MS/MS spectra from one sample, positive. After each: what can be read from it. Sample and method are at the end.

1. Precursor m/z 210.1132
ion at 96.0442, 9 = C5H6NO+
ion at 116.0483, 9
ion at 117.0518, 5
ion at 134.0592, 19
ion at 135.0632, 5
ion at 144.0450, 52 = C9H6NO+ loss of C2H10O2
ion at 145.0501, 12
ion at 148.0420, 9
ion at 162.0554, 100 = C9H8NO2+ loss of C2H8O
ion at 163.0572, 14
Ion formula probably C11H16NO3+. The call may need more than this one scan. Confidence 0.74. tR 1.8 min.

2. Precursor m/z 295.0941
ion at 81.0444, 2
ion at 85.0280, 1
ion at 106.0390, 11
ion at 108.0559, 22 = C5H6N3+
ion at 109.0589, 1
ion at 120.0446, 34 = C7H6NO+
ion at 121.0496, 2
ion at 124.0499, 2
ion at 134.0377, 2
ion at 148.0618, 5 = C6H6N5+
ion at 149.0640, 1
ion at 176.0573, 100 = C7H6N5O+
ion at 177.0593, 10
ion at 222.0780, 1
ion at 295.0950, 22 = precursor
The ion is C14H11N6O2+. Likely class: Pteridines and derivatives. Confidence 0.97. tR 2.5 min.
Possible structures for C14H12N6O3 [M+H-H2O]+ (probability): Pteroic acid, Nc1nc(O)c2nc(CNc3ccc(C(=O)O)cc3)cnc2n1: 0.30 | other: 0.70

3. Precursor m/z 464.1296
ion at 176.0578, 11 = C7H6N5O+ (piece *Cc1cnc2[nH]c(N)nc(=O)c2n1)
ion at 177.0608, 7
ion at 197.0987, 6
ion at 198.0373, 29
ion at 209.1085, 8 = C14H13N2+
ion at 239.1452, 5
ion at 240.1360, 7
ion at 251.1427, 22
ion at 252.1470, 7
ion at 255.0879, 20 = C13H11N4O2+
ion at 256.0836, 5 = C12H10N5O2+
ion at 269.1003, 8 = C9H13N6O4+
ion at 269.1277, 17 = C14H15N5O+•
ion at 270.1268, 6
ion at 273.0995, 7
ion at 286.1791, 5
ion at 289.0779, 6
ion at 295.0954, 38
ion at 317.0758, 100
ion at 318.0803, 13
ion at 335.0842, 26 = C11H14N5NaO6+•
ion at 336.0916, 6 = C11H15N5NaO6+
ion at 389.1428, 16
ion at 390.1465, 5
ion at 420.1874, 13
ion at 445.1883, 7
ion at 462.2109, 32
ion at 464.1325, 23 = precursor
[M+Na]+ of C19H19N7O6, probably folic acid, Nc1nc(=O)c2nc(CNc3ccc(C(=O)NC(CCC(=O)O)C(=O)O)cc3)cnc2[nH]1. Likely class: Carboxylic acids and derivatives. Confidence 0.81. tR 2.5 min.
Possible structures for C19H19N7O6 [M+Na]+ (probability): folic acid, Nc1nc(=O)c2nc(CNc3ccc(C(=O)NC(CCC(=O)O)C(=O)O)cc3)cnc2[nH]1: 0.81 | Nc1nc2ncc(CNc3ccc(C(=O)C(CC(N)C(=O)O)C(=O)O)cc3)nc2c(=O)[nH]1: 0.03 | other: 0.16

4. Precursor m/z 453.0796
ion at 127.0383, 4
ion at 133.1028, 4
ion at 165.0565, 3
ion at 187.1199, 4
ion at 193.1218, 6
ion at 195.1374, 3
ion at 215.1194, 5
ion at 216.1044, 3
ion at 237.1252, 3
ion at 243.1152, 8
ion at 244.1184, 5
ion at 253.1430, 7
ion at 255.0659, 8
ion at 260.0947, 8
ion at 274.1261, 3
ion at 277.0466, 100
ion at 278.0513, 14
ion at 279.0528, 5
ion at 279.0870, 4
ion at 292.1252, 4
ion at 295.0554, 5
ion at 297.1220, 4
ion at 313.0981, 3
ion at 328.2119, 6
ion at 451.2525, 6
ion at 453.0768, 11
Likely formula C21H18O10 ([M+Na]+, ion C21H18NaO10+). tR 3.0 min.

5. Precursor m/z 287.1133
ion at 117.0568, 14 = C8H7N+•
ion at 118.0625, 5
ion at 130.0664, 4
ion at 143.0726, 12 = C10H9N+•
ion at 145.0520, 8 = C7H5N4+
ion at 145.0771, 13 = C9H9N2+
ion at 157.0736, 8
ion at 158.0844, 12 = C10H10N2+•
ion at 169.0536, 8
ion at 172.0882, 100
ion at 173.1070, 75 = C11H13N2+
ion at 174.1104, 8
ion at 175.0878, 6 = C10H11N2O+
ion at 190.0973, 5 = C10H12N3O+ loss of C4H3NO2
ion at 198.0663, 36 = C11H8N3O+ loss of C3H7NO2
ion at 198.1031, 9 = C12H12N3+ loss of C2H3NO3
ion at 199.0752, 6
ion at 200.0823, 19 = C11H10N3O+ loss of C3H5NO2
ion at 201.0915, 6
ion at 216.0773, 26 = C11H10N3O2+ loss of C3H5NO
ion at 216.1107, 16
ion at 217.0803, 6
ion at 225.9671, 35
ion at 243.0880, 100 = C12H11N4O2+ loss of C2H4O
ion at 244.1089, 28 = C13H14N3O2+ loss of HNCO
ion at 267.9802, 6
ion at 269.1028, 8 = C14H13N4O2+ loss of H2O
ion at 287.1136, 78 = precursor
[M+H]+ of C14H14N4O3, probably 10-(2-hydroxyethyl)-7,8-dimethylbenzo[g]pteridine-2,4-dione, Cc1cc2nc3c(=O)[nH]c(=O)nc-3n(CCO)c2cc1C. Likely class: Pteridines and derivatives. Confidence 0.76. tR 3.0 min.
Possible structures for C14H14N4O3 [M+H]+ (probability): 10-(2-hydroxyethyl)-7,8-dimethylbenzo[g]pteridine-2,4-dione, Cc1cc2nc3c(=O)[nH]c(=O)nc-3n(CCO)c2cc1C: 0.76 | other: 0.24

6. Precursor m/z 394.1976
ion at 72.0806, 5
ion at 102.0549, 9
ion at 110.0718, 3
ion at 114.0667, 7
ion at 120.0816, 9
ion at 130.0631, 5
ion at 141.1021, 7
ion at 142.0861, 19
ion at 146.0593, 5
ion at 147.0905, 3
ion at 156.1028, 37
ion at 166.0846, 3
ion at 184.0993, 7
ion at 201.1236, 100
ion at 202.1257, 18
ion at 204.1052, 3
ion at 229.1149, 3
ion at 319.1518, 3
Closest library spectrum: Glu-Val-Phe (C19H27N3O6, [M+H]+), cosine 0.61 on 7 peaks; too weak to name it. No formula scored well. Low-mass fragments fit 156.1028 C8H14NO2+, 142.0861 C7H12NO2+, 141.1021 C7H13N2O+, 114.0667 C4H8N3O+, 102.0549 C4H8NO2+. tR 3.2 min.

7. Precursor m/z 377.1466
ion at 86.0964, 6 = C5H12N+
ion at 102.0561, 6 = C4H8NO2+
ion at 157.0759, 15 = C10H9N2+
ion at 170.1187, 9 = C9H16NO2+
ion at 171.1183, 5
ion at 183.0904, 16
ion at 184.0908, 7
ion at 186.1035, 20 = C11H12N3+
ion at 201.1004, 5
ion at 211.0826, 5 = C8H11N4O3+
ion at 214.0989, 14 = C14H14O2+•
ion at 215.1386, 24
ion at 228.0887, 5
ion at 229.0980, 39 = C13H13N2O2+
ion at 230.1048, 13 = C13H14N2O2+•
ion at 239.0803, 44
ion at 240.0839, 5
ion at 243.0922, 5
ion at 244.0964, 29 = C14H14NO3+
ion at 256.0986, 9
ion at 257.1030, 100
ion at 258.1067, 13
ion at 260.0873, 5 = C9H14N3O6+
ion at 282.0883, 31 = C15H12N3O3+ loss of C2H9NO3
ion at 283.0926, 6
ion at 300.0997, 14
ion at 317.1155, 7
ion at 360.1214, 27
[M+H]+ of C17H20N4O6, probably Riboflavin, Cc1cc2nc3c(=O)[nH]c(=O)nc-3n(CC(O)C(O)C(O)CO)c2cc1C. Likely class: Pteridines and derivatives. Confidence 0.76. tR 3.3 min.
Possible structures for C17H20N4O6 [M+H]+ (probability): Riboflavin, Cc1cc2nc3c(=O)[nH]c(=O)nc-3n(CC(O)C(O)C(O)CO)c2cc1C: 0.76 | other: 0.24

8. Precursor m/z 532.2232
ion at 100.0755, 5 = C5H10NO+
ion at 105.0697, 5 = C8H9+
ion at 149.0975, 6
ion at 165.0912, 21 = C10H13O2+
ion at 166.0986, 6
ion at 169.1237, 5
ion at 217.1590, 100 = C15H21O+
ion at 218.1648, 13
ion at 227.1521, 6
ion at 227.1816, 6
ion at 235.1694, 77 = C15H23O2+
ion at 236.1738, 8
ion at 249.1110, 15
ion at 297.1350, 10
ion at 308.1854, 13 = C17H26NO4+
ion at 315.1494, 5
ion at 344.1644, 5
ion at 353.1922, 5
ion at 357.1843, 5
ion at 358.1608, 5
ion at 361.1965, 6
ion at 411.2024, 6 = C21H31O8+
Ion formula probably C24H38NO10S+. Confidence 0.67. tR 3.7 min.

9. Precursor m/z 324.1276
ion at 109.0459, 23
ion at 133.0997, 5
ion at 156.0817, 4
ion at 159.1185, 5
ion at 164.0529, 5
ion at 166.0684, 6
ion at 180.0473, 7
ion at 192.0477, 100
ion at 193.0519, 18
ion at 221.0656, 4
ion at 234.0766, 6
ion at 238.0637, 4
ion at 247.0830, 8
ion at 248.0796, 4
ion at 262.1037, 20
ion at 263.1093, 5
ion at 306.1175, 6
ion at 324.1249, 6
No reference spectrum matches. Formula candidates: C16H22NO4S+ 0.29. tR 4.2 min.

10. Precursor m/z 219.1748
ion at 91.0534, 11 = C7H7+
ion at 93.0698, 13 = C7H9+
ion at 105.0704, 11 = C8H9+
ion at 119.0856, 13 = C9H11+
ion at 121.1017, 40 = C9H13+ loss of C6H10O
ion at 131.0839, 11
ion at 132.0944, 4
ion at 133.1011, 42 = C10H13+ loss of C5H10O
ion at 134.1067, 8
ion at 143.0854, 4
ion at 145.0608, 6
ion at 145.1014, 23 = C11H13+ loss of C4H10O
ion at 147.0819, 8
ion at 147.1149, 6
ion at 148.1196, 5
ion at 155.0844, 6
ion at 159.1174, 7 = C12H15+ loss of C3H8O
ion at 160.1258, 22 = C12H16+•
ion at 161.0964, 14 = C11H13O+ loss of C4H10
ion at 161.1329, 28 = C12H17+ loss of C3H6O
ion at 170.1110, 7
ion at 175.1473, 20
ion at 187.1109, 17
ion at 188.1193, 7
ion at 189.1249, 5
ion at 203.1435, 100 = C14H19O+ loss of CH4
ion at 204.1459, 19
ion at 219.1745, 99 = precursor
Ion formula probably C15H23O+. The call may need more than this one scan. Confidence 0.74. tR 4.7 min.

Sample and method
Organism: Homo sapiens
MS platform: maXis
Preparation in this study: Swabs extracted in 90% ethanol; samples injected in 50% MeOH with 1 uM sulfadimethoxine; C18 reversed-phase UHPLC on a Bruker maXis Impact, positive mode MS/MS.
This injection: method: C18 RP-UHPLC, positive, Bruker maXis Impact; clinical group: pregnant; treatment: after probiotic supplement; material: urine
Project: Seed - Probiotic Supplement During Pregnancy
